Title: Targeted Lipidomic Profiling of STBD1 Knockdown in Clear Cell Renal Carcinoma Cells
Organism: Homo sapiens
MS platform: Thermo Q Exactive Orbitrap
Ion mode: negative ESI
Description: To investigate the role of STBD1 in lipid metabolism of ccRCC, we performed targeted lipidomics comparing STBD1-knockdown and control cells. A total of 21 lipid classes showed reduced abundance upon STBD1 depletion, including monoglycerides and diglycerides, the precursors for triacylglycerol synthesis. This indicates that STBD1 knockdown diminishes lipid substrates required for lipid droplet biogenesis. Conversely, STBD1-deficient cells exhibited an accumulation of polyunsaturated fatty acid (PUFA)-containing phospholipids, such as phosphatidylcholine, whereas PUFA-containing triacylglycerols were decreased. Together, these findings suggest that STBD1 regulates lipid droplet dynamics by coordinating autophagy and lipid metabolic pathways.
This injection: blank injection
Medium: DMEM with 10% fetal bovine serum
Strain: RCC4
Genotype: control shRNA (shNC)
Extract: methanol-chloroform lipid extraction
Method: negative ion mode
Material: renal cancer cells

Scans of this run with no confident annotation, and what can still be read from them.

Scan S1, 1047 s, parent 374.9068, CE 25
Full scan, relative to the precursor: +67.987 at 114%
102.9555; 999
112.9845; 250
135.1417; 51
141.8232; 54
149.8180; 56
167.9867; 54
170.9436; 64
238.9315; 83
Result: Probably not a sample metabolite as such: salt cluster ion, C5H5O10ClNa5-. (p = 0.97)

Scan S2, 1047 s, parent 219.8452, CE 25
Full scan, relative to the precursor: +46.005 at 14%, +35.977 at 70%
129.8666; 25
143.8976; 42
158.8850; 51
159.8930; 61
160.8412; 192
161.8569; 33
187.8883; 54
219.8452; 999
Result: Likely inorganic or metal-containing ion. (p = 0.80)

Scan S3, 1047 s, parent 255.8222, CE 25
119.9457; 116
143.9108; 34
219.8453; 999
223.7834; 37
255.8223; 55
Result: Likely inorganic or metal-containing ion. (p = 0.65)

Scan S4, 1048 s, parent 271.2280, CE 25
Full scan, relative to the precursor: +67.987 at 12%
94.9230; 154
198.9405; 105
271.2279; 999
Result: Composition C16H31O3-; not identified further. A better scan would help confirm this.

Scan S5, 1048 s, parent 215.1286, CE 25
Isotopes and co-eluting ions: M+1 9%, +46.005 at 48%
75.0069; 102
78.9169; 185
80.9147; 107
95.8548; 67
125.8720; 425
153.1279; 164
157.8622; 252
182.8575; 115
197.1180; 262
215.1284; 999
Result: Tentative composition C11H19O4-. A better scan would help confirm this.

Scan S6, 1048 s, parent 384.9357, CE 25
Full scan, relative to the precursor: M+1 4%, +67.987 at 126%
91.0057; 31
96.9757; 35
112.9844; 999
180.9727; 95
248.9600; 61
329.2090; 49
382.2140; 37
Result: Probably not a sample metabolite as such: salt cluster ion, C6O6F9Na2-. (p = 0.96)

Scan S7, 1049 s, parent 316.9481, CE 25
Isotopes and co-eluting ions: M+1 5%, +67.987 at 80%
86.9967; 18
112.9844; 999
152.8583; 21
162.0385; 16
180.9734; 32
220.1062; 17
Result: Likely inorganic or metal-containing ion. (p = 0.65)

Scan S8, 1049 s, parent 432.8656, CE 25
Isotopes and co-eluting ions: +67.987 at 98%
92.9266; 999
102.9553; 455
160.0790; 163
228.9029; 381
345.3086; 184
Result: Likely inorganic or metal-containing ion. (p = 0.80)

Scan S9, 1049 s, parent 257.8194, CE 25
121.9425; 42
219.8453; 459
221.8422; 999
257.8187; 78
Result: Likely inorganic or metal-containing ion. A better scan would help confirm this. (p = 0.78)

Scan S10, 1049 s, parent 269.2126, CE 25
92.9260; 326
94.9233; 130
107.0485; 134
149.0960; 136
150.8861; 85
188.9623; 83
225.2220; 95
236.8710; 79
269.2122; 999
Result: Tentative composition C16H29O3-. Possibly formed in the source. The spectrum may be mixed.

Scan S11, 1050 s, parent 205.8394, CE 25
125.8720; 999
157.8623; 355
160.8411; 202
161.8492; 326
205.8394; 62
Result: Likely inorganic or metal-containing ion. (p = 0.80)

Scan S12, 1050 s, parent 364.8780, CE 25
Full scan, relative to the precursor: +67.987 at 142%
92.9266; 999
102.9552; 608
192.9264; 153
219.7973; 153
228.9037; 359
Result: Likely inorganic or metal-containing ion. A better scan would help confirm this. (p = 0.78)

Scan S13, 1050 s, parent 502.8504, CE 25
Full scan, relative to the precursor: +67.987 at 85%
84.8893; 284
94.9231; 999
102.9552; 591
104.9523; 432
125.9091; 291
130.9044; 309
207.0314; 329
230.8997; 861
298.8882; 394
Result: Likely inorganic or metal-containing ion. (p = 0.80)

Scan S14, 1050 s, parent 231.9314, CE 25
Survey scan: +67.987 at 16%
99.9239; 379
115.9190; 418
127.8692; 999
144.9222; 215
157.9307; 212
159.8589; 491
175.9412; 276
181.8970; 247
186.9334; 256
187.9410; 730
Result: Likely inorganic or metal-containing ion. (p = 0.80)

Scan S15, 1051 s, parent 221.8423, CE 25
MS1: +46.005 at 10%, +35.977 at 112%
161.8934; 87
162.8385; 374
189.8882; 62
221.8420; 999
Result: Likely inorganic or metal-containing ion. (p = 0.80)

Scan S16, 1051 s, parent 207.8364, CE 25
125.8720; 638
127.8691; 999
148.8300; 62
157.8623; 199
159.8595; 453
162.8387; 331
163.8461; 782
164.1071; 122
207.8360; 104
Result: Likely inorganic or metal-containing ion. (p = 0.80)

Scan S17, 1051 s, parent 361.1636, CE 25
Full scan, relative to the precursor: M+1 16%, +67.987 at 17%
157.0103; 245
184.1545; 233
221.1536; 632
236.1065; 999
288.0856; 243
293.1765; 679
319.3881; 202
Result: Composition C18H26NaO6-; not identified further. Another ion of the same compound would help confirm this.

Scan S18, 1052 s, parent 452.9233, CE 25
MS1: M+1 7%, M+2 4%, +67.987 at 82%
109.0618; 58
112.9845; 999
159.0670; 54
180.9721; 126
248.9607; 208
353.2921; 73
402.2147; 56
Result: Likely inorganic or metal-containing ion. (p = 0.80)

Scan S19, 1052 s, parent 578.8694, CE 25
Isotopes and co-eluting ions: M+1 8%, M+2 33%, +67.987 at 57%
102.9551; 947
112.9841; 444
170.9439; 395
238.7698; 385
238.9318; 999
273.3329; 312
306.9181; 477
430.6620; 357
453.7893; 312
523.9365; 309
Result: Likely inorganic or metal-containing ion. (p = 0.80)

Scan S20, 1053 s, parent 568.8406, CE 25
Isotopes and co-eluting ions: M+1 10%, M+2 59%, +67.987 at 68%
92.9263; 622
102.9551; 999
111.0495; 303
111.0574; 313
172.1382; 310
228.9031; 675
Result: Likely inorganic or metal-containing ion. (p = 0.80)

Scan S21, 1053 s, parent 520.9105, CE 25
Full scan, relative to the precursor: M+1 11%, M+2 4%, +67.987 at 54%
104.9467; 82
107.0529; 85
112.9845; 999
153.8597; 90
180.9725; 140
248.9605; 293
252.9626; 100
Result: Likely inorganic or metal-containing ion. (p = 0.80)

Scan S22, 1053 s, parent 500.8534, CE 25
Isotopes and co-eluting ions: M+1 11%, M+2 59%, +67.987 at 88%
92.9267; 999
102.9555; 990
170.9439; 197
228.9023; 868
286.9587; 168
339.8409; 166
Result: Likely inorganic or metal-containing ion. (p = 0.80)

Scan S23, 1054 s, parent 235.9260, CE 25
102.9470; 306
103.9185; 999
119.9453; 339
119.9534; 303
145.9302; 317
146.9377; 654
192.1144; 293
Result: Likely inorganic or metal-containing ion. (p = 0.65)

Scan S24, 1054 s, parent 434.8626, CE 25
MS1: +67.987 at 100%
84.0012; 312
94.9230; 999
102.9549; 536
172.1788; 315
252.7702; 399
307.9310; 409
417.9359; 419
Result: Likely inorganic or metal-containing ion. (p = 0.65)

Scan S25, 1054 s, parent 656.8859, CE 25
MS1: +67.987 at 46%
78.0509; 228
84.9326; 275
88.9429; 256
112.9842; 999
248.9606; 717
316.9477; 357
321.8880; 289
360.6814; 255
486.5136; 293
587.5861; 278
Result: Likely inorganic or metal-containing ion. (p = 0.65)

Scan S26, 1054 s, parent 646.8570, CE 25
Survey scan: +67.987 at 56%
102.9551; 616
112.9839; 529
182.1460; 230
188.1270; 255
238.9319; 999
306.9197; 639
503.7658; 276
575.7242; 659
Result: Likely inorganic or metal-containing ion. (p = 0.80)

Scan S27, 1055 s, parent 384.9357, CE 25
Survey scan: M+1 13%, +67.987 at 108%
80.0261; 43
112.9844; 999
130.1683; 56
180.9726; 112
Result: Likely inorganic or metal-containing ion. (p = 0.65)

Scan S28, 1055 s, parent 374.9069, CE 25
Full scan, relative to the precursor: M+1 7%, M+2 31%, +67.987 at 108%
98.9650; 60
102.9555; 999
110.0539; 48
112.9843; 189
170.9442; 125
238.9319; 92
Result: Probably not a sample metabolite as such: salt cluster ion, C5H5O10ClNa5-. (p = 0.97)

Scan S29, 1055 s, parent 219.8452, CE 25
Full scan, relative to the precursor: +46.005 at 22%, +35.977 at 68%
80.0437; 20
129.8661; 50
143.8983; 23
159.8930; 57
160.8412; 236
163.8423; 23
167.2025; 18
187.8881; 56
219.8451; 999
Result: Likely inorganic or metal-containing ion. (p = 0.80)

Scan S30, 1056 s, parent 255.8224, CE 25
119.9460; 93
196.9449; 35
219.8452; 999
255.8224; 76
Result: Likely inorganic or metal-containing ion. A better scan would help confirm this. (p = 0.78)
